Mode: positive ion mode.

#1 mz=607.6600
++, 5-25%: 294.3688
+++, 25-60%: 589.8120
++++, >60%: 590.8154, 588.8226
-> Likely inorganic or metal-containing ion. Confidence 0.65. Elutes at 71.2 min.

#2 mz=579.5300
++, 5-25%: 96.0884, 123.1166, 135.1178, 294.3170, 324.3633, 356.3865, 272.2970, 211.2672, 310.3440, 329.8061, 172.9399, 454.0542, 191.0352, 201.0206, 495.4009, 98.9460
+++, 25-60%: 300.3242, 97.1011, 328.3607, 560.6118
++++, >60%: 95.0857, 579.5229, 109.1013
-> Fragments with one fitting formula: 135.1178 C10H15+, 123.1166 C9H15+, 109.1013 C8H13+, 97.1011 C7H13+, 95.0857 C7H11+. Elutes at 71.2 min.

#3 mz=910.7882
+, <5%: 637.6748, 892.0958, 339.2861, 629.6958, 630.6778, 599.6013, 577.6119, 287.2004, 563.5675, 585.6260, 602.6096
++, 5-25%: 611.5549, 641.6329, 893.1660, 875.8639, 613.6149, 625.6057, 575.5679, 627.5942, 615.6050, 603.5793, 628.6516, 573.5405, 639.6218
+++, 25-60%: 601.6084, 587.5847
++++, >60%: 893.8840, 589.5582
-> Tentative composition C58H104NO6+. Elutes at 70.2 min.

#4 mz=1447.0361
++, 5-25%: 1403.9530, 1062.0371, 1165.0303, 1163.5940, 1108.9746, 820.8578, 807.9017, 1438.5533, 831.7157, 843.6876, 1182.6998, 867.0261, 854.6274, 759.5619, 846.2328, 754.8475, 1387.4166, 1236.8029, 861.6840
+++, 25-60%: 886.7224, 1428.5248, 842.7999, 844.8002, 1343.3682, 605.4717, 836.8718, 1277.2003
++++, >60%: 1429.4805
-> Tentative composition C79H150NO17P2+. Some main peaks are unassigned, so the spectrum may be mixed. Elutes at 70.2 min.

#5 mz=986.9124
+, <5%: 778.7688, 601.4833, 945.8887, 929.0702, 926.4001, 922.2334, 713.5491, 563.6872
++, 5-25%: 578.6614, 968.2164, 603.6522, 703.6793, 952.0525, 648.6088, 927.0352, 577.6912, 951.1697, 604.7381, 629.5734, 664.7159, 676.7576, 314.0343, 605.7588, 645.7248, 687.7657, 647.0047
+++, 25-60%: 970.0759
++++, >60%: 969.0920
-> Tentative composition C63H120NO6+. Elutes at 71.2 min.

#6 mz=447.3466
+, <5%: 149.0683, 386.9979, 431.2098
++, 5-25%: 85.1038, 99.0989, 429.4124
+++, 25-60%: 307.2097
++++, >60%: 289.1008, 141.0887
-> Tentative composition C28H47O4+. Some main peaks are unassigned, so the spectrum may be mixed. Elutes at 70.4 min.

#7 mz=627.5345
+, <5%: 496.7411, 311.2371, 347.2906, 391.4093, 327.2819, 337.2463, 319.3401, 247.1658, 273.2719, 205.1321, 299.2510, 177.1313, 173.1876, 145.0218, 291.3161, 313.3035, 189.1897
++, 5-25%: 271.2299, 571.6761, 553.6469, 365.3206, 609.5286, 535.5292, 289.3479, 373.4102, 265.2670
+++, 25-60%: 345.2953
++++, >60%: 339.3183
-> Composition C41H71O4+; not identified further. This scan alone may not settle the call. Some main peaks are unassigned, so the spectrum may be mixed. Elutes at 70.9 min.

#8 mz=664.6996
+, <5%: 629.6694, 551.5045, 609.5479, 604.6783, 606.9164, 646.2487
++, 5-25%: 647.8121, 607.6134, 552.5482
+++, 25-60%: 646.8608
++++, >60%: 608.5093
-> Likely inorganic or metal-containing ion. Confidence 0.65. Elutes at 71.0 min.

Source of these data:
Organism: Homo sapiens
Mass spectrometer: LTQ Orbitrap Velos
Method: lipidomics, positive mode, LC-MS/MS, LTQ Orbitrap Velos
Extract: MPLEx chloroform/methanol, lipid phase
Material: primary human airway epithelial cells
Time: 36 h
Treatment: mock infection
Title: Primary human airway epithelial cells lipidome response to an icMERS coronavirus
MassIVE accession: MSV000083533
